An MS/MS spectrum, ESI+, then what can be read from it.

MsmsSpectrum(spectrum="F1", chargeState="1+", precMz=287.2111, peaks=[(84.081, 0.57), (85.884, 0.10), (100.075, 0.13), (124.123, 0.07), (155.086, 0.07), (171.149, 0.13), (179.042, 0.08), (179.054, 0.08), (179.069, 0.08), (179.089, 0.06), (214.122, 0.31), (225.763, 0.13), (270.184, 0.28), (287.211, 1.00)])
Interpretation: Ion C18H27N2O+, likely [M+H]+ of C18H26N2O; structure open. RT = 644 s.
Peaks:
84.081 C5H10N+
100.075 C5H10NO+
155.086 C12H11+
171.149 C9H19N2O+
214.122 C14H16NO+ (C4H11N lost)
270.184 C18H24NO+ (NH3 lost)
287.211 C18H27N2O+ (precursor)

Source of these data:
Run type: pooled QC
Method: positive ionization, MS/MS, C18 HPLC-HRMS
Project: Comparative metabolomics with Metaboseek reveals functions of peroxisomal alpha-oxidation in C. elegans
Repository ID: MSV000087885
